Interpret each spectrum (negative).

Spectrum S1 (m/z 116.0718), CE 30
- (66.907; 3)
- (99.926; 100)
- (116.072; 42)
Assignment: The ion is C5H10NO2-. This scan alone may not settle the call. The spectrum may be mixed. RT = 163 s

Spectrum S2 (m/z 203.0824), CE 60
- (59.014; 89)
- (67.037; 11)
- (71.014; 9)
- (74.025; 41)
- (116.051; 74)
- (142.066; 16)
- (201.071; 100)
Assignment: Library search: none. Formula: undetermined. Low-mass fragments fit 142.066 C10H8N-, 116.051 C8H6N-, 71.014 C3H3O2-. The spectrum may be mixed. RT = 159 s

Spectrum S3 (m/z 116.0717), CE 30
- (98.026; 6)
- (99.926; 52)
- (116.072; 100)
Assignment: Likely formula C5H11NO2 ([M-H]-, ion C5H10NO2-). The spectrum may be mixed. RT = 157 s

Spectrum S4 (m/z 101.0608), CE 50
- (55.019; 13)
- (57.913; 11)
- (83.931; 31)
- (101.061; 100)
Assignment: Likely formula C5H10O2 ([M-H]-, ion C5H9O2-). The spectrum may be mixed. RT = 160 s

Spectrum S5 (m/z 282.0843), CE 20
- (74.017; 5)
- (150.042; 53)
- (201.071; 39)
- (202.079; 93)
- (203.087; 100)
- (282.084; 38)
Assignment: Tentative composition C10H12N5O5-. Some main peaks are unassigned, so the spectrum may be mixed. RT = 157 s

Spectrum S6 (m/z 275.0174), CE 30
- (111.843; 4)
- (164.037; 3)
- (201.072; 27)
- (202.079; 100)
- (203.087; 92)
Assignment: The ion is C6H12O10P-. Some main peaks are unassigned, so the spectrum may be mixed. RT = 162 s

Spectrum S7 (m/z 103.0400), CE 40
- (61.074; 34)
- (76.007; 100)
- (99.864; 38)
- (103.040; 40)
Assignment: The ion is C4H7O3-. RT = 161 s

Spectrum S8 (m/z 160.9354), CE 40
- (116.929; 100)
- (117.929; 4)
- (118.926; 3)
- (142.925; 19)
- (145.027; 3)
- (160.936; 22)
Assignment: Likely inorganic or metal-containing ion. RT = 161 s

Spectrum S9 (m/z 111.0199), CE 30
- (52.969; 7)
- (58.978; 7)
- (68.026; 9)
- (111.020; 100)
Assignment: Likely formula C4H4N2O2 ([M-H]-, ion C4H3N2O2-). RT = 160 s

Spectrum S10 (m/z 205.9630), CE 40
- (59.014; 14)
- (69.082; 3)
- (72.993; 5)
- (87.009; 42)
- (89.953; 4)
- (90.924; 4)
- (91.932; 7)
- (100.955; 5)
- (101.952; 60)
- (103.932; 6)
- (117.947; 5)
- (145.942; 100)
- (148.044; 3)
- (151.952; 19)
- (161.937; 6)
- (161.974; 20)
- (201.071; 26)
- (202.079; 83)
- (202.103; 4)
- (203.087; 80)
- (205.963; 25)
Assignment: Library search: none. Formula: undetermined. Losses from the precursor: CO2 to 161.974, C2H4O2 to 145.942. RT = 166 s

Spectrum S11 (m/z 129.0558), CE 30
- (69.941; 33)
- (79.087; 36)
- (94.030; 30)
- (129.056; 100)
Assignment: Tentative composition C6H9O3-. RT = 158 s

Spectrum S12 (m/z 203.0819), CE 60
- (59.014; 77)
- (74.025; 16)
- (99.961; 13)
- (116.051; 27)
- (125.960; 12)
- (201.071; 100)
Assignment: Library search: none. Formula: undetermined. Low-mass fragments fit 74.025 C2H4NO2-, 59.014 C2H3O2-. Possible markers: 74.025 (glycinate). The spectrum may be mixed. RT = 164 s

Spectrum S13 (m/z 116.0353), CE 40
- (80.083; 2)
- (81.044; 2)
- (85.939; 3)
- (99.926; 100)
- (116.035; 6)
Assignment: The ion is C4H6NO3-. The spectrum may be mixed. RT = 160 s

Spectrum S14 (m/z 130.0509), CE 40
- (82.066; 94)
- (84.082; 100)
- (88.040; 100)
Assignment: Likely formula C5H9NO3 ([M-H]-, ion C5H8NO3-). The spectrum may be mixed. RT = 164 s

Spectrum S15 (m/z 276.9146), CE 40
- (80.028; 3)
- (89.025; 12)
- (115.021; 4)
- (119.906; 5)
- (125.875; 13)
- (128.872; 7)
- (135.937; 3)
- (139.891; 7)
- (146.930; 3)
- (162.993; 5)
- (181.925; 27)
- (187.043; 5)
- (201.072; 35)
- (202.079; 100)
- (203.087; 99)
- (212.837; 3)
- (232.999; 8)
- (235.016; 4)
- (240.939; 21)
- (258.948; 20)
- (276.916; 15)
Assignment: Likely inorganic or metal-containing ion. RT = 166 s

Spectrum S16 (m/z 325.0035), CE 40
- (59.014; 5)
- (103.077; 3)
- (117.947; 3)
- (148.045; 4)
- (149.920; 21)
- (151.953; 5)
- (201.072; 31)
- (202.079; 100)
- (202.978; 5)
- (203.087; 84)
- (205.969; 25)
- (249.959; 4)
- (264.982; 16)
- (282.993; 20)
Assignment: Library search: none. Formula: undetermined. Losses from the precursor: C2H2O to 282.993, C2H4O2 to 264.982. RT = 166 s

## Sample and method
MS platform: Thermo Orbitrap Exploris 120
Sample metadata: run type: pooled QC; chromatography: HILIC; Atlantis Premier BEH Z-HILIC Column (2.1 × 100 mm, 1.7 μm); material: Colon
Data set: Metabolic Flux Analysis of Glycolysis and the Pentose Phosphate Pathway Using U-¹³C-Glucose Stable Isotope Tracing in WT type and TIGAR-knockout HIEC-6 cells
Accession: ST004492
